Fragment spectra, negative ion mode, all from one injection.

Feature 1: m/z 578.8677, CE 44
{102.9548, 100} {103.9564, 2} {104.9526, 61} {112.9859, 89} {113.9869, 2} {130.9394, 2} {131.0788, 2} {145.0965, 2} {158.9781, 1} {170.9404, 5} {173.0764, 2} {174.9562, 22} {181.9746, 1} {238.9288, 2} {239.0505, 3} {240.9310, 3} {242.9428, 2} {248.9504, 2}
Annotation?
Likely inorganic or metal-containing ion. Confidence 0.80. Eluted at 44 s.

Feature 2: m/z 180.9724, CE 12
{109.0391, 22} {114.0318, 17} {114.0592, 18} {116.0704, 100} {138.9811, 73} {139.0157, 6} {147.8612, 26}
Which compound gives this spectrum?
No confident match or formula. Eluted at 59 s.

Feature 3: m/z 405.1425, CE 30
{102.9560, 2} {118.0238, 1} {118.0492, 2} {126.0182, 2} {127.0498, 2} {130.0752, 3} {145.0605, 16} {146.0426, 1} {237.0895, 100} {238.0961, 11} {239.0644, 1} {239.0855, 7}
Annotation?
Fragments with one fitting formula: 145.0605 C5H9N2O3-. Candidate ion formulas, none certain: C15H25N4O7S- 0.27. Eluted at 62 s.

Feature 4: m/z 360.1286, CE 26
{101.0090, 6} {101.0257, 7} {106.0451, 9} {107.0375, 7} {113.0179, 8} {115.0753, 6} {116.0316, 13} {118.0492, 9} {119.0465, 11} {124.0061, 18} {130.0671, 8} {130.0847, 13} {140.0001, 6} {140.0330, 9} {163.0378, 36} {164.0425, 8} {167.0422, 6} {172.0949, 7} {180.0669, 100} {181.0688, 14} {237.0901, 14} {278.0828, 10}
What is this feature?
Precursor loses C6H12O6 to 180.0669. Fragments with one fitting formula: 118.0492 C4H8NO3-. Eluted at 70 s.

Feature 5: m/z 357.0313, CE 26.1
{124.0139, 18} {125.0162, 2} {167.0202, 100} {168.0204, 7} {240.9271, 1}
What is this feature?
Candidate ion formulas, none certain: C12H13N4O5S2- 0.20. Eluted at 83 s.

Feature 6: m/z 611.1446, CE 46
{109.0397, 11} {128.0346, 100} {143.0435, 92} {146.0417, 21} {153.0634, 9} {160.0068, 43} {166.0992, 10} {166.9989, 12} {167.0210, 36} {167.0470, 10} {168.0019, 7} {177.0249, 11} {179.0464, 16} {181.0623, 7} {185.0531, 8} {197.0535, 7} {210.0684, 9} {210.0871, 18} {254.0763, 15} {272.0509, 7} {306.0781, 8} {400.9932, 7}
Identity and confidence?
Fragments with one fitting formula: 128.0346 C5H6NO3-, 109.0397 C5H5N2O-. Eluted at 85 s.

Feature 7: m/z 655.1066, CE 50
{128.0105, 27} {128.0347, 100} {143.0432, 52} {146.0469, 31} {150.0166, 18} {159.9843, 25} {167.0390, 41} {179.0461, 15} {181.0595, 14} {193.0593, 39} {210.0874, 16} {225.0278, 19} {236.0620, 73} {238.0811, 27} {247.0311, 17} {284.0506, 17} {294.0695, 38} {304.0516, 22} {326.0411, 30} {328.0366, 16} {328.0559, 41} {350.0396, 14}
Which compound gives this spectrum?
Fragments with one fitting formula: 128.0347 C5H6NO3-. Eluted at 127 s.

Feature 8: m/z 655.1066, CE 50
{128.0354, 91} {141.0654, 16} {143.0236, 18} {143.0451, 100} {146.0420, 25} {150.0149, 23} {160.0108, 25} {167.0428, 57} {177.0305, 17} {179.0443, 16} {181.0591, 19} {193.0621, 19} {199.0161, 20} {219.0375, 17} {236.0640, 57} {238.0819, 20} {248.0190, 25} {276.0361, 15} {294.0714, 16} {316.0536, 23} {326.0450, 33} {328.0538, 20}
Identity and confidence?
Fragments with one fitting formula: 143.0451 C5H7N2O3-, 141.0654 C6H9N2O2-. Eluted at 199 s.

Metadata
Sample origin: Homo sapiens
Acquired on: Agilent 6550 QTOF
Material: follicular fluid
Method: HILIC negative mode
Clinical group: unexplained infertility
This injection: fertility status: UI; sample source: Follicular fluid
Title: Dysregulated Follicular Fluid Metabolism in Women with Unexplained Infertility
